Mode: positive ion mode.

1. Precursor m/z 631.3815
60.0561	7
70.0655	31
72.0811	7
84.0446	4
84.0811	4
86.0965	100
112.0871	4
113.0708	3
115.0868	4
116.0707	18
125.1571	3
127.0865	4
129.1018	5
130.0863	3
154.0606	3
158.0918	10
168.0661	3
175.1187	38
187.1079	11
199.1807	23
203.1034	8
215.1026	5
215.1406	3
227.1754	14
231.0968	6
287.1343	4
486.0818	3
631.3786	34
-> Low-mass fragments fit 158.0918 C6H12N3O2+, 116.0707 C5H10NO2+, 86.0965 C5H12N+, 72.0811 C4H10N+, 70.0655 C4H8N+. Often a marker: 86.0965 (leucine or isoleucine immonium), 70.0655 (proline immonium); isomers are possible. No formula scored well. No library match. Observed at 41 s.

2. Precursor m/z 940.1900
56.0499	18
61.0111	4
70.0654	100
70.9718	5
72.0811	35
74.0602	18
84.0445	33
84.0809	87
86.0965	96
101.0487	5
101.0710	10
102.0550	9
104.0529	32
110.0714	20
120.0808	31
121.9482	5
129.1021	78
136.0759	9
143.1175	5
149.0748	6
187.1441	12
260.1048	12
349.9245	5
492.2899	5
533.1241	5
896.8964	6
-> Low-mass fragments fit 136.0759 C8H10NO+, 120.0808 C8H10N+, 110.0714 C5H8N3+, 102.0550 C4H8NO2+, 101.0710 C4H9N2O+, 86.0965 C5H12N+, 84.0809 C5H10N+, 84.0445 C4H6NO+, 74.0602 C3H8NO+, 72.0811 C4H10N+, 70.0654 C4H8N+, 56.0499 C3H6N+. Often a marker: 120.0808 (phenylalanine immonium), 110.0714 (histidine immonium), 86.0965 (leucine or isoleucine immonium); isomers are possible. No formula scored well. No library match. Observed at 241 s.

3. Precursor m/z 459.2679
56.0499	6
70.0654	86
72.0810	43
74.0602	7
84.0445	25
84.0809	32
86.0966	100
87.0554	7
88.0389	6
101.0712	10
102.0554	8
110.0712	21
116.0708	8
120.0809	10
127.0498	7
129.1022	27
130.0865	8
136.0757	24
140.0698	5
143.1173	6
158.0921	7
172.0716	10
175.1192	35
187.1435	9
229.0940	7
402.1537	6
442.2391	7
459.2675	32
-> Low-mass fragments fit 172.0716 C6H10N3O3+, 158.0921 C6H12N3O2+, 136.0757 C8H10NO+, 130.0865 C6H12NO2+, 127.0498 C5H7N2O2+, 120.0809 C8H10N+, 116.0708 C5H10NO2+, 110.0712 C5H8N3+, 102.0554 C4H8NO2+, 101.0712 C4H9N2O+, 88.0389 C3H6NO2+, 87.0554 C3H7N2O+, 86.0966 C5H12N+, 84.0809 C5H10N+, 84.0445 C4H6NO+, 74.0602 C3H8NO+, 72.0810 C4H10N+, 70.0654 C4H8N+, 56.0499 C3H6N+. Often a marker: 136.0757 (tyrosine immonium), 110.0712 (histidine immonium), 86.0966 (leucine or isoleucine immonium); isomers are possible. No formula scored well. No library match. Observed at 116 s.

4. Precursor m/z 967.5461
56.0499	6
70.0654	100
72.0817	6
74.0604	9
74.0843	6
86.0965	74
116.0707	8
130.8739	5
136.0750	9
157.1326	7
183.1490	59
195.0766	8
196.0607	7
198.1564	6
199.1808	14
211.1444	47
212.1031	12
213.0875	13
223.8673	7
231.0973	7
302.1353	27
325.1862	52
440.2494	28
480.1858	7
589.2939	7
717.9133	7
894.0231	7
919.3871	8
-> Low-mass fragments fit 116.0707 C5H10NO2+, 86.0965 C5H12N+, 74.0604 C3H8NO+, 70.0654 C4H8N+, 56.0499 C3H6N+. Often a marker: 86.0965 (leucine or isoleucine immonium), 70.0654 (proline immonium); isomers are possible. No formula scored well. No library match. Observed at 184 s.

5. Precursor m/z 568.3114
56.0499	5	C3H6N+
60.0448	6	C2H6NO+
70.0655	100	C4H8N+
72.0811	34	C4H10N+
84.0446	14	C4H6NO+
84.0809	30	C5H10N+
86.0965	97	C5H12N+
88.0394	5	C3H6NO2+
91.9288	7
101.0710	6	C4H9N2O+
102.0549	6	C4H8NO2+
104.0526	6
110.0715	29	C5H8N3+
120.0809	39	C8H10N+
129.1024	22
136.0759	30	C8H10NO+
155.0815	7	C7H11N2O2+
159.0912	5	C10H11N2+
183.1492	5	C10H19N2O+
198.0522	5	C10H9NNaO2+
201.1236	13	C9H17N2O3+
215.1403	7	C13H20NaO+
235.1205	6	C14H16N2Na+
312.1691	5	C16H23N3NaO2+
341.1468	7
358.1751	27
455.2274	58
568.3127	78	C28H43N5NaO6+ precursor
-> Likely formula C28H43N5O6 ([M+Na]+, ion C28H43N5NaO6+). Class: Polypeptides. This ion alone may not settle the call. Observed at 199 s.

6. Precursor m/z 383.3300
55.9952	5
69.0288	6
69.0701	15	C5H9+
83.0492	8	C5H7O+
83.9723	6
95.0857	10	C7H11+
97.0648	100	C6H9O+
109.0649	89	C7H9O+
109.1015	13	C8H13+
111.1168	8	C8H15+
122.1565	6
123.0799	7	C8H11O+
123.1163	7	C9H15+
159.1175	7	C12H15+
298.1407	8
299.9625	7
362.9417	7
383.3314	63	C27H43O+ precursor
-> Tentatively CC(C)=CCCC(C)C1CCC2C3CC=C4CC(=O)CCC4(C)C3CCC12C (C27H42O, [M+H]+). Observed at 360 s.
Candidates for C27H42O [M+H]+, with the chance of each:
- CC(C)=CCCC(C)C1CCC2C3CC=C4CC(=O)CCC4(C)C3CCC12C 62%
- not listed 38%

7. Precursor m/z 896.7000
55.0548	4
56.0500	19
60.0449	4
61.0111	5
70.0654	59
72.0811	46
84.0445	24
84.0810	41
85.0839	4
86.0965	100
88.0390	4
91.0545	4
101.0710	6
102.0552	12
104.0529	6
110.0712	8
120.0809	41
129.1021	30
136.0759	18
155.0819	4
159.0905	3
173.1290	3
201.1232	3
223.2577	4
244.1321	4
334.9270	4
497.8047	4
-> Low-mass fragments fit 136.0759 C8H10NO+, 120.0809 C8H10N+, 110.0712 C5H8N3+, 102.0552 C4H8NO2+, 101.0710 C4H9N2O+, 86.0965 C5H12N+, 84.0810 C5H10N+, 84.0445 C4H6NO+, 72.0811 C4H10N+, 70.0654 C4H8N+, 56.0500 C3H6N+. Often a marker: 136.0759 (tyrosine immonium), 120.0809 (phenylalanine immonium), 86.0965 (leucine or isoleucine immonium); isomers are possible. No formula scored well. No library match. Observed at 320 s.

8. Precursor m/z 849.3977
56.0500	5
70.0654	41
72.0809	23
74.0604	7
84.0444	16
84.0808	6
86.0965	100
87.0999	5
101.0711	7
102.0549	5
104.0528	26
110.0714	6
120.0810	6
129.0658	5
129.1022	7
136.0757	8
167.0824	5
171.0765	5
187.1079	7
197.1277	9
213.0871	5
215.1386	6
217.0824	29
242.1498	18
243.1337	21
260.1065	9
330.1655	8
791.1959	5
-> Low-mass fragments fit 171.0765 C7H11N2O3+, 136.0757 C8H10NO+, 129.0658 C5H9N2O2+, 120.0810 C8H10N+, 110.0714 C5H8N3+, 102.0549 C4H8NO2+, 101.0711 C4H9N2O+, 86.0965 C5H12N+, 84.0808 C5H10N+, 84.0444 C4H6NO+, 74.0604 C3H8NO+, 72.0809 C4H10N+, 70.0654 C4H8N+, 56.0500 C3H6N+. Often a marker: 86.0965 (leucine or isoleucine immonium), 84.0444 (glutamate or glutamine fragment), 70.0654 (proline immonium); isomers are possible. No formula scored well. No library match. Observed at 189 s.

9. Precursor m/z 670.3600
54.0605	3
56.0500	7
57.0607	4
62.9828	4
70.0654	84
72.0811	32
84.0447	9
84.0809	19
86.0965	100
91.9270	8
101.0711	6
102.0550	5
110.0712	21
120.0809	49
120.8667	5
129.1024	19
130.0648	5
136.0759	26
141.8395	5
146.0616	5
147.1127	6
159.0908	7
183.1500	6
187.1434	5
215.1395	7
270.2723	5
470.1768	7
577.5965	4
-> Low-mass fragments fit 147.1127 C6H15N2O2+, 136.0759 C8H10NO+, 130.0648 C9H8N+, 120.0809 C8H10N+, 110.0712 C5H8N3+, 101.0711 C4H9N2O+, 86.0965 C5H12N+, 84.0809 C5H10N+, 84.0447 C4H6NO+, 72.0811 C4H10N+, 70.0654 C4H8N+, 56.0500 C3H6N+. Often a marker: 136.0759 (tyrosine immonium), 120.0809 (phenylalanine immonium), 110.0712 (histidine immonium); isomers are possible. No formula scored well. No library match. Observed at 209 s.

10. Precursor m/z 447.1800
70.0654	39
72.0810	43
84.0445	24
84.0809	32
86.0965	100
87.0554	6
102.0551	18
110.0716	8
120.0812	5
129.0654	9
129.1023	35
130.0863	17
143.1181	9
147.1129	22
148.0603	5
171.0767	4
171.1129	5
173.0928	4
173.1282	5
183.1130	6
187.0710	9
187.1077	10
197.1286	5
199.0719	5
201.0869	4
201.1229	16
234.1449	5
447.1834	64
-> Low-mass fragments fit 147.1129 C6H15N2O2+, 143.1181 C7H15N2O+, 130.0863 C6H12NO2+, 129.0654 C5H9N2O2+, 120.0812 C8H10N+, 102.0551 C4H8NO2+, 87.0554 C3H7N2O+, 86.0965 C5H12N+, 84.0809 C5H10N+, 84.0445 C4H6NO+, 72.0810 C4H10N+, 70.0654 C4H8N+. Often a marker: 86.0965 (leucine or isoleucine immonium), 84.0809 (lysine or pipecolate immonium), 84.0445 (glutamate or glutamine fragment); isomers are possible. Ranked ion formulas (unconfirmed): C15H31N2O13+ (97% of fragment height). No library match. Observed at 38 s.

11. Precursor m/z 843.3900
68.0763	4
70.0654	47	C4H8N+
72.0809	5	C4H10N+
84.0810	28	C5H10N+
86.0965	22	C5H12N+
96.0953	5
120.0806	73	C8H10N+
124.0870	26	C6H10N3+
129.1021	100
136.0755	10	C8H10NO+
146.1100	4
185.0925	5	C8H13N2O3+
186.1239	31	C8H16N3O2+
274.1169	5
403.0806	5
508.5013	5
-> Likely formula C39H54N8O13 ([M+H]+, ion C39H55N8O13+). Class: Polypeptides. Observed at 162 s.

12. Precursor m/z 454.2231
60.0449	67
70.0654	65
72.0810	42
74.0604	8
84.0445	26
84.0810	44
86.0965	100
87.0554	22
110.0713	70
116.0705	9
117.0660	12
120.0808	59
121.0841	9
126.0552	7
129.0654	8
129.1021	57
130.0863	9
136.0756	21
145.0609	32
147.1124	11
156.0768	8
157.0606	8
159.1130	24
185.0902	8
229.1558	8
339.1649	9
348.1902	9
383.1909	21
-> Low-mass fragments fit 159.1130 C7H15N2O2+, 157.0606 C6H9N2O3+, 156.0768 C6H10N3O2+, 147.1124 C6H15N2O2+, 145.0609 C5H9N2O3+, 136.0756 C8H10NO+, 130.0863 C6H12NO2+, 129.0654 C5H9N2O2+, 126.0552 C6H8NO2+, 120.0808 C8H10N+, 117.0660 C4H9N2O2+, 116.0705 C5H10NO2+, 110.0713 C5H8N3+, 87.0554 C3H7N2O+, 86.0965 C5H12N+, 84.0810 C5H10N+, 84.0445 C4H6NO+, 74.0604 C3H8NO+, 72.0810 C4H10N+, 70.0654 C4H8N+, 60.0449 C2H6NO+. Often a marker: 136.0756 (tyrosine immonium), 120.0808 (phenylalanine immonium), 110.0713 (histidine immonium); isomers are possible. No formula scored well. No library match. Observed at 38 s.

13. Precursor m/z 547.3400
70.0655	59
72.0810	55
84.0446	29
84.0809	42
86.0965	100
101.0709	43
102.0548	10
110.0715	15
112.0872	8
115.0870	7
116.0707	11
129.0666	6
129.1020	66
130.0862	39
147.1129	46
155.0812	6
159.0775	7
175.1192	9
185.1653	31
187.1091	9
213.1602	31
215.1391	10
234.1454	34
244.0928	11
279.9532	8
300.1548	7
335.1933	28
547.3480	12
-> Low-mass fragments fit 147.1129 C6H15N2O2+, 130.0862 C6H12NO2+, 116.0707 C5H10NO2+, 115.0870 C5H11N2O+, 110.0715 C5H8N3+, 102.0548 C4H8NO2+, 101.0709 C4H9N2O+, 86.0965 C5H12N+, 84.0809 C5H10N+, 84.0446 C4H6NO+, 72.0810 C4H10N+, 70.0655 C4H8N+. Often a marker: 110.0715 (histidine immonium), 86.0965 (leucine or isoleucine immonium), 84.0809 (lysine or pipecolate immonium); isomers are possible. No formula scored well. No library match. Observed at 39 s.

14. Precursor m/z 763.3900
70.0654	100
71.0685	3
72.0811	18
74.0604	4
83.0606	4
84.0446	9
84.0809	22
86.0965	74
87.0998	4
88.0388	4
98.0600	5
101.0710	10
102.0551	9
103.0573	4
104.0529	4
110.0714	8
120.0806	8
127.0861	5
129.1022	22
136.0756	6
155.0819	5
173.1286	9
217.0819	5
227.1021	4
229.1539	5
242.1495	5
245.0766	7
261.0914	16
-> Low-mass fragments fit 173.1286 C8H17N2O2+, 155.0819 C7H11N2O2+, 136.0756 C8H10NO+, 120.0806 C8H10N+, 110.0714 C5H8N3+, 102.0551 C4H8NO2+, 101.0710 C4H9N2O+, 98.0600 C5H8NO+, 86.0965 C5H12N+, 84.0809 C5H10N+, 84.0446 C4H6NO+, 72.0811 C4H10N+, 70.0654 C4H8N+. Often a marker: 86.0965 (leucine or isoleucine immonium), 84.0809 (lysine or pipecolate immonium), 70.0654 (proline immonium); isomers are possible. No formula scored well. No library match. Observed at 181 s.

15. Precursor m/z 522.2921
56.0500	4	C3H6N+
70.0654	41	C4H8N+
72.0810	22	C4H10N+
84.0445	6	C4H6NO+
84.0810	41	C5H10N+
86.0965	83	C5H12N+
104.0529	8
110.0714	9	C5H8N3+
116.0707	5	C5H10NO2+
120.0808	100	C8H10N+
129.1023	61
130.0865	36	C6H12NO2+
136.0758	15	C8H10NO+
147.1126	48	C6H15N2O2+
175.1197	7	C6H15N4O2+
184.0727	19
201.1228	4
219.1473	4
226.1184	5	C10H16N3O3+
233.1658	35	C14H21N2O+
244.1308	7
244.1662	6	C11H22N3O3+
245.1134	5	C10H17N2O5+
261.1578	8
262.1385	40
432.8327	4
454.8089	5
522.2968	39	C25H40N5O7+ precursor
-> Likely formula C25H39N5O7 ([M+H]+, ion C25H40N5O7+). Observed at 34 s.

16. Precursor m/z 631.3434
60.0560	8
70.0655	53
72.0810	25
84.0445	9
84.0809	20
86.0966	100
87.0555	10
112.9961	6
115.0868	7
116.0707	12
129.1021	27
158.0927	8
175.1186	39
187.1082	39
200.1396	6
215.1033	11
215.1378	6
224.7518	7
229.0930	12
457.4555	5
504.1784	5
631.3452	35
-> Low-mass fragments fit 158.0927 C6H12N3O2+, 116.0707 C5H10NO2+, 115.0868 C5H11N2O+, 87.0555 C3H7N2O+, 86.0966 C5H12N+, 84.0809 C5H10N+, 84.0445 C4H6NO+, 72.0810 C4H10N+, 70.0655 C4H8N+. Often a marker: 86.0966 (leucine or isoleucine immonium), 84.0809 (lysine or pipecolate immonium), 70.0655 (proline immonium); isomers are possible. No formula scored well. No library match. Observed at 37 s.

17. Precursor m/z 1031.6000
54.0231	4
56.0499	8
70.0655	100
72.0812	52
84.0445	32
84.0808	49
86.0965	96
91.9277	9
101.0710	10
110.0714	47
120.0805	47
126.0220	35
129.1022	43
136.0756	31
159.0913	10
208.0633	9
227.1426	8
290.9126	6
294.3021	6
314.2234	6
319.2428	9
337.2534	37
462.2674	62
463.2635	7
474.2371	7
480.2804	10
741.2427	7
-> Low-mass fragments fit 159.0913 C10H11N2+, 136.0756 C8H10NO+, 120.0805 C8H10N+, 110.0714 C5H8N3+, 101.0710 C4H9N2O+, 86.0965 C5H12N+, 84.0808 C5H10N+, 84.0445 C4H6NO+, 72.0812 C4H10N+, 70.0655 C4H8N+, 56.0499 C3H6N+. Often a marker: 136.0756 (tyrosine immonium), 120.0805 (phenylalanine immonium), 110.0714 (histidine immonium); isomers are possible. No formula scored well. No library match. Observed at 278 s.

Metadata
Source: Mus musculus
Instrument: Q Exactive
This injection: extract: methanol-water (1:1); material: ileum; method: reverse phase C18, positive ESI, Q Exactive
Project: ABX 3D Mouse Plates 1-16
